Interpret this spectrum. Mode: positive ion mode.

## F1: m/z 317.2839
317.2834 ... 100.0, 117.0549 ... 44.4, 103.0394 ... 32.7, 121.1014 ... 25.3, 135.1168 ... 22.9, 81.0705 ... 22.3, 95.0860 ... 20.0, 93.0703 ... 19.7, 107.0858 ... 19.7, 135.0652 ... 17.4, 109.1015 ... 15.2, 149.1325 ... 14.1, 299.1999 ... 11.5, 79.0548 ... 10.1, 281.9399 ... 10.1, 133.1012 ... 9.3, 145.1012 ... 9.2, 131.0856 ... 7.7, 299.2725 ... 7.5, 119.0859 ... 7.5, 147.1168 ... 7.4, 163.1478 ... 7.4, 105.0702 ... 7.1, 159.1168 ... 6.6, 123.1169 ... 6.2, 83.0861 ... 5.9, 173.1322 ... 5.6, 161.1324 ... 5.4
Ion formula probably C22H37O+. RT = 12.2 min.
Peaks: 317.2834: C22H37O+ (precursor) | 173.1322: C13H17+ | 163.1478: C12H19+ | 161.1324: C12H17+ | 159.1168: C12H15+ | 149.1325: C11H17+ | 147.1168: C11H15+ | 145.1012: C11H13+ | 135.1168: C10H15+ | 133.1012: C10H13+ | 131.0856: C10H11+ | 123.1169: C9H15+ | 121.1014: C9H13+ | 119.0859: C9H11+ | 109.1015: C8H13+ | 107.0858: C8H11+ | 105.0702: C8H9+ | 95.0860: C7H11+ | 93.0703: C7H9+ | 83.0861: C6H11+ | 81.0705: C6H9+ | 79.0548: C6H7+

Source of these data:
Species named by the depositors: Microbiota
MS platform: Q Exactive
Material: coral reef dissolved organic matter
Method: Q Exactive
Dataset: 190325 TX CU18 MCSMAC MeOH H20 FA
MassIVE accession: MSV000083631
